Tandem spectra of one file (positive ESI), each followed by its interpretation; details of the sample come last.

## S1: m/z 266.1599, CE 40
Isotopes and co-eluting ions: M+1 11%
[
(266.1597,999) <C11H24NO6+ precursor>
(239.0436,12)
(213.9075,40)
(208.9722,11)
(192.9988,28)
(127.0391,16) <C6H7O3+>
(104.1073,268) <C5H14NO+>
(99.0445,19) <C5H7O2+>
(98.9758,19)
(97.0283,8)
(87.0445,39) <C4H7O2+>
(85.0291,30) <C4H5O2+>
(73.0290,22) <C3H5O2+>
(69.0342,18) <C4H5O+>
(60.0815,29) <C3H10N+>
]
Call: Ion C11H24NO6+, likely [M]+ of C11H24NO6; structure open. tR 1.3 min.
Ranked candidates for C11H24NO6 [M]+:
C[N+](C)(C)CCOC1OC(CO)C(O)C(O)C1O, p=52%
C[N+](C)(C)CCOCC1OC(O)C(O)C(O)C1O, p=7%
not listed, p=41%

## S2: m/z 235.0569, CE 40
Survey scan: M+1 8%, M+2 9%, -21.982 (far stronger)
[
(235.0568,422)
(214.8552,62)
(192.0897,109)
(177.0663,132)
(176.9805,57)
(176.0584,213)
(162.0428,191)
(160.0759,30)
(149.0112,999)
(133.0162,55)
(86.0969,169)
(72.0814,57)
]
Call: No annotation. tR 1.3 min.

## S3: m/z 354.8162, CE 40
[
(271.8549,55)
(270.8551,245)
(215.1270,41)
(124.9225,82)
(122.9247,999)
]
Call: Reads as inorganic or metal-containing ion. tR 1.2 min.

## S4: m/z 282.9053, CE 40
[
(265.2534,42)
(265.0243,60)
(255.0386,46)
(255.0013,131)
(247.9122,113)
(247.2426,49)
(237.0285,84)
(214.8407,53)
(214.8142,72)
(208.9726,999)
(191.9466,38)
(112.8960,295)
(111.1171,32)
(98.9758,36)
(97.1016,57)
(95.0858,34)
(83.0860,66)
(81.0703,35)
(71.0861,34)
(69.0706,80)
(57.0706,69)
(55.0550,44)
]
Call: By mass alone: 69.0706 C5H9+, 57.0706 C4H9+. tR 1.3 min.

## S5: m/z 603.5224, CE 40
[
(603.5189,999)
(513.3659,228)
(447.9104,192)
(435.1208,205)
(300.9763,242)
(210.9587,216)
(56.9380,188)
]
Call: Reads as inorganic or metal-containing ion. tR 1.2 min.

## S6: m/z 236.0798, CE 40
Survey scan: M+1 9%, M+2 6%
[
(236.0796,999) <C9H15KN3O2+ precursor>
(192.0900,75) <C8H15KN3+>
(177.0664,128)
(176.0587,103) <C7H11KN3+>
(162.0430,139) <C6H9KN3+>
(149.0112,635) <C5H6KN2O+>
(133.0165,41) <C5H6KN2+>
]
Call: Tentatively Hercynine, C[N+](C)(C)C(Cc1cnc[nH]1)C(=O)[O-] (C9H15N3O2, [M+K]+). This ion alone may not settle the call. tR 1.3 min.

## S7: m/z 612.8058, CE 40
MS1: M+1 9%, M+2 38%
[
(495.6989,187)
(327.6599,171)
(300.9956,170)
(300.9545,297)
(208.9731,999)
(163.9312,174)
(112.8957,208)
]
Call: Reads as inorganic or metal-containing ion. tR 1.3 min.

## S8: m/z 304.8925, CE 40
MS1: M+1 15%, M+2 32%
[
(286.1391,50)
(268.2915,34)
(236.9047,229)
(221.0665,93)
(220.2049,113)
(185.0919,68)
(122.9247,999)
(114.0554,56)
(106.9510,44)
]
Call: Reads as inorganic or metal-containing ion. tR 1.2 min.

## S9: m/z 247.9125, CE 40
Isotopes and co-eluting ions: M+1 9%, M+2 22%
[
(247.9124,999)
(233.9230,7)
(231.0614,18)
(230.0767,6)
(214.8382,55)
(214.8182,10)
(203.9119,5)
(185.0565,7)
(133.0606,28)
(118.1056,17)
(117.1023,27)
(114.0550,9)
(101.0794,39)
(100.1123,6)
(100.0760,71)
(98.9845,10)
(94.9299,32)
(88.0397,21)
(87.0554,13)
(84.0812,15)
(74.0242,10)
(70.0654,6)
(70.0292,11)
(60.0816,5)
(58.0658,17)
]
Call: No annotation. tR 1.3 min.

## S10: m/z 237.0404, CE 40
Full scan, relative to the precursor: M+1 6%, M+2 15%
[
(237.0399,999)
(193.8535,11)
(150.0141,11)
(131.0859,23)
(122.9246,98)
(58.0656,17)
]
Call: By mass alone: 58.0656 C3H8N+. tR 1.2 min.

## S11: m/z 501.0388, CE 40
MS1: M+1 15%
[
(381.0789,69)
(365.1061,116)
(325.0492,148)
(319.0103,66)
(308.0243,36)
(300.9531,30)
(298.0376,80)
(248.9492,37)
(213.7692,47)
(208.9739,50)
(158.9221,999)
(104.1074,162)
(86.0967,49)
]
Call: Reads as inorganic or metal-containing ion. tR 1.3 min.

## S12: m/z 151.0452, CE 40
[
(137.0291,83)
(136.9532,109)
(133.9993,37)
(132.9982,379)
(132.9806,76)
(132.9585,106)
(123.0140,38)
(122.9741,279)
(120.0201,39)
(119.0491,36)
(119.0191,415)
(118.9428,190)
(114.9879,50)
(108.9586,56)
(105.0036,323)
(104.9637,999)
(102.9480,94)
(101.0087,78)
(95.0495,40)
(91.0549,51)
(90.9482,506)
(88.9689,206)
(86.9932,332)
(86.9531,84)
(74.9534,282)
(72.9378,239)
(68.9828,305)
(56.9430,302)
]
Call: Losses from the precursor: CH4O to 119.0191, C2H6O to 105.0036. By mass alone: 91.0549 C7H7+. The spectrum may be mixed. tR 1.2 min.

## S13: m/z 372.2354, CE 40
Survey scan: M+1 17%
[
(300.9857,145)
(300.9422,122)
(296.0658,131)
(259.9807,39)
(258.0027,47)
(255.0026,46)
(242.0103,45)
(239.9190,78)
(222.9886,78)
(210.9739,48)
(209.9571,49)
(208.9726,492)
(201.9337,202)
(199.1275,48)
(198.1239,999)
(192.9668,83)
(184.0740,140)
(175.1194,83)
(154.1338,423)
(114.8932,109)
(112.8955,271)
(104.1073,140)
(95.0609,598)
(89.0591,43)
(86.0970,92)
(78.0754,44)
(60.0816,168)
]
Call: By mass alone: 154.1338 C8H16N3+, 104.1073 C5H14NO+, 95.0609 C5H7N2+, 86.0970 C5H12N+, 60.0816 C3H10N+. tR 1.3 min.

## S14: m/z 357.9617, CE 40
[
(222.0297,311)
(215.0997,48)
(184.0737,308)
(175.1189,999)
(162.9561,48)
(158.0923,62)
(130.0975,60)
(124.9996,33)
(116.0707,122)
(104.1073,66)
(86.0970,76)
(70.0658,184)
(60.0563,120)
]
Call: By mass alone: 130.0975 C5H12N3O+, 116.0707 C5H10NO2+, 104.1073 C5H14NO+, 86.0970 C5H12N+, 70.0658 C4H8N+. The spectrum may be mixed. tR 1.3 min.

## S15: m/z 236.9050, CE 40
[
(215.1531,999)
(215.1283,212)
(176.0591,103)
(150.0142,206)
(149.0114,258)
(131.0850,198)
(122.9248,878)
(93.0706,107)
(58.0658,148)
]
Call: Unknown. The spectrum may be mixed. tR 1.2 min.

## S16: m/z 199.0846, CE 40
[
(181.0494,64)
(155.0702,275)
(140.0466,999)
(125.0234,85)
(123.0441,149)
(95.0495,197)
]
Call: Ion formula C7H16KN2O2+; adduct and structure open. This ion alone may not settle the call. The spectrum may be mixed. tR 1.2 min.

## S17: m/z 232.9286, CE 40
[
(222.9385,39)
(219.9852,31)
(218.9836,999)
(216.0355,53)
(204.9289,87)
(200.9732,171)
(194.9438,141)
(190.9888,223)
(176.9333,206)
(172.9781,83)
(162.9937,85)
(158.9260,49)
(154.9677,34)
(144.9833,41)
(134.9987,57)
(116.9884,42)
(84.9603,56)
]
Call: Reads as inorganic or metal-containing ion. The spectrum may be mixed. tR 1.2 min.

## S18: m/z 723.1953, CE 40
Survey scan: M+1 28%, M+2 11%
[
(409.7517,189)
(381.0775,999) <C24H13O5+>
(300.9872,270)
(300.9437,358) <C4H6KO13+>
(237.0283,399)
(212.8527,224)
]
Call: Ion formula probably C24H44KO22+. This ion alone may not settle the call. tR 1.3 min.

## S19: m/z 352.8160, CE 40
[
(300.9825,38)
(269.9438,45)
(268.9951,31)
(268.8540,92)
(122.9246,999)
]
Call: Reads as inorganic or metal-containing ion. tR 1.2 min.

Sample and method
Species: Triticum aestivum
Instrument: Thermo Q Exactive HF-X Orbitrap
This injection: extract: 80% methanol; strain: Zhengmai 7698; material: grain; method: positive polarity, C18; chromatography: Reversed phase; Thermo Hypersil GOLD C18 (100 x 2.1mm, 1.9um); cultivar: ZM7698
Dataset: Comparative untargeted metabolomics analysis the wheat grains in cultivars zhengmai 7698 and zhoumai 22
